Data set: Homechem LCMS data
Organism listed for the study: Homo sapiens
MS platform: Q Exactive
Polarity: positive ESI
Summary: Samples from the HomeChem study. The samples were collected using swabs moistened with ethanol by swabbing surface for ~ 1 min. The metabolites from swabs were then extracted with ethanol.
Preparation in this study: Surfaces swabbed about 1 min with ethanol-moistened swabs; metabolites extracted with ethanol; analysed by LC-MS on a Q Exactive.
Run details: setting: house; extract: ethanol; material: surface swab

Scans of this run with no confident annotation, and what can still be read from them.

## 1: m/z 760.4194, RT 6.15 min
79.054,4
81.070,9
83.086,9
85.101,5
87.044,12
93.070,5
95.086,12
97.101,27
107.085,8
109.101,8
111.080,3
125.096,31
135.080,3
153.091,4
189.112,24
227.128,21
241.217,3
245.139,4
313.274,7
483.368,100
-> Fragments with one fitting formula: 109.101 C8H13+, 107.085 C8H11+, 97.101 C7H13+, 95.086 C7H11+, 93.070 C7H9+, 87.044 C4H7O2+, 83.086 C6H11+, 81.070 C6H9+.

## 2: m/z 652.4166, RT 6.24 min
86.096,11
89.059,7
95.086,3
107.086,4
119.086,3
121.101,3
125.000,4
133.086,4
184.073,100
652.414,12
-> Best ion formula, uncertain: C32H63NO10P+. Class: Glycerophospholipids.

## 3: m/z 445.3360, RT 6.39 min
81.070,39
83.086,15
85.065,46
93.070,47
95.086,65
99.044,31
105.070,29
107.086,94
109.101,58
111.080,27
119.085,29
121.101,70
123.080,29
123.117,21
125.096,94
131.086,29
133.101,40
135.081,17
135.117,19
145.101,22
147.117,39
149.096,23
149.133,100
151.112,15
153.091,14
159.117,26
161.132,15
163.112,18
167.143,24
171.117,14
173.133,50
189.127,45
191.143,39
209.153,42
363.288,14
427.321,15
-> Ranked ion formulas (unconfirmed): C25H49O4S+ (100% of fragment height). Fragments with one fitting formula: 173.133 C13H17+, 149.133 C11H17+, 133.101 C10H13+, 109.101 C8H13+, 107.086 C8H11+, 95.086 C7H11+, 93.070 C7H9+, 85.065 C5H9O+.

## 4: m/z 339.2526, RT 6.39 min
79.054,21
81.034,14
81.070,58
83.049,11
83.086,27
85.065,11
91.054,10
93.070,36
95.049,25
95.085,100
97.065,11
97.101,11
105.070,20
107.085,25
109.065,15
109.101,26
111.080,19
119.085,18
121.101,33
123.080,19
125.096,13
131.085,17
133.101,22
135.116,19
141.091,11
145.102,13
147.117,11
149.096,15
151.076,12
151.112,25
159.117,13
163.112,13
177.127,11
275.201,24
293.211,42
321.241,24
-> A weak lead: FA 18:3;O2 ethyl ester, C20H34O4, [M+H]+.

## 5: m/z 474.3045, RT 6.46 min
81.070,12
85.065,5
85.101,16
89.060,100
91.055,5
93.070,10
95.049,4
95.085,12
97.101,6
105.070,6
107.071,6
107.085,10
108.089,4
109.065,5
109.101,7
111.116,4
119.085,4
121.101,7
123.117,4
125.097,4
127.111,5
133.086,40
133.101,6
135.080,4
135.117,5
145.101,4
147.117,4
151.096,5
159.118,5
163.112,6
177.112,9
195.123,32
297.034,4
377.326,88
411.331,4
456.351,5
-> Fragments with one fitting formula: 133.086 C6H13O3+, 109.101 C8H13+, 107.085 C8H11+, 95.085 C7H11+, 93.070 C7H9+, 89.060 C4H9O2+, 85.101 C6H13+, 81.070 C6H9+. Possible markers: 133.086 (polyethylene glycol unit), 89.060 (polyethylene glycol unit).

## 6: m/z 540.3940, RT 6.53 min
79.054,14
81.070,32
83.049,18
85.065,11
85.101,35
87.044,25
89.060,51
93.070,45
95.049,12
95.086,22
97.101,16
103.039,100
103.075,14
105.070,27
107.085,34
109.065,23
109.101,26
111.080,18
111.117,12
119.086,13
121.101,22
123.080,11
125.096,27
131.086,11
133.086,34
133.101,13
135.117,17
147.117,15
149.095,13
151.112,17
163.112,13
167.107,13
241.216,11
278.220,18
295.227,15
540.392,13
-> Fragments with one fitting formula: 133.086 C6H13O3+, 107.085 C8H11+, 105.070 C8H9+, 103.039 C4H7O3+, 93.070 C7H9+, 89.060 C4H9O2+, 85.101 C6H13+, 81.070 C6H9+. Possible markers: 133.086 (polyethylene glycol unit), 89.060 (polyethylene glycol unit).

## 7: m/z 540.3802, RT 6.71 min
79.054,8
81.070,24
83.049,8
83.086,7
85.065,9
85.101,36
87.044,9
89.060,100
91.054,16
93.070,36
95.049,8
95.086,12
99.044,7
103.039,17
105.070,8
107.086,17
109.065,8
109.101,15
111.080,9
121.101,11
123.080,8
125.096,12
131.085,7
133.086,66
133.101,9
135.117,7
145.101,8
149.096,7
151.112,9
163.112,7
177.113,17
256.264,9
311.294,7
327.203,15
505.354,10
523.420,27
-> Fragments with one fitting formula: 133.086 C6H13O3+, 107.086 C8H11+, 103.039 C4H7O3+, 93.070 C7H9+, 91.054 C7H7+, 89.060 C4H9O2+, 85.101 C6H13+, 81.070 C6H9+. Possible markers: 133.086 (polyethylene glycol unit), 91.054 (benzyl or tropylium), 89.060 (polyethylene glycol unit).

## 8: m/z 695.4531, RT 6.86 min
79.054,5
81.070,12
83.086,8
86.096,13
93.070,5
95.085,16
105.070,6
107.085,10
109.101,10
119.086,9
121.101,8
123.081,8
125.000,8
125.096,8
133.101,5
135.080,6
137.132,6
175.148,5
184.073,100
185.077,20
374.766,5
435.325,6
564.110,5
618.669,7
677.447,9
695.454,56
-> Fragments with one fitting formula: 119.086 C9H11+, 109.101 C8H13+, 107.085 C8H11+, 105.070 C8H9+, 95.085 C7H11+, 86.096 C5H12N+, 83.086 C6H11+, 81.070 C6H9+.
